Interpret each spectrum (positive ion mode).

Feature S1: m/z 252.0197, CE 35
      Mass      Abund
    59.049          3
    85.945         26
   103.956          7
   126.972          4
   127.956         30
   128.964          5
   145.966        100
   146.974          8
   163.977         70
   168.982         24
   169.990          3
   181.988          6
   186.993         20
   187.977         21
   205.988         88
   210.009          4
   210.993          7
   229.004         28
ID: Likely inorganic or metal-containing ion. (p = 0.80). It comes off at 3.6 min.

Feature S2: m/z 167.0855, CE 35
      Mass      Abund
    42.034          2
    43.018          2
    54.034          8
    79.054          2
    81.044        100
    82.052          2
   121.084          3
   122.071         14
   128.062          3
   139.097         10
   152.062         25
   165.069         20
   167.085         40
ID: Small ions: 165.069 C13H9+. It comes off at 2.7 min.

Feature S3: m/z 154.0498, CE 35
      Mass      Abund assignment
    40.046          5
    42.034         17   C2H4N+
    43.018          8   C2H3O+
    53.038         23    C4H5+
    58.065         22
    59.073         14
    80.049         29 C5H6N+ loss of C2H2O3
    81.053          8
    92.049        100 C6H6N+ loss of CH2O3
    93.052         42
    95.012          8 C5H3O2+ loss of C2H5NO
    95.060         11
   108.044         21 C6H6NO+ loss of CH2O2
   109.048         16
   154.049        100 precursor
ID: Ion C7H8NO3+, likely [M+H]+ of C7H7NO3; structure open. (p = 0.90). It comes off at 2.0 min.

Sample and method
Species: Homo sapiens
Instrument: Thermo Orbitrap Fusion Lumos Tribrid
Material: bone marrow serum
Method: HILIC positive
Clinical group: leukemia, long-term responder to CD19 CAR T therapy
Treatment: CD19 CAR T cell therapy
Time: day 28 after CAR T infusion
This injection: sample source: Bone marrow serum
Title: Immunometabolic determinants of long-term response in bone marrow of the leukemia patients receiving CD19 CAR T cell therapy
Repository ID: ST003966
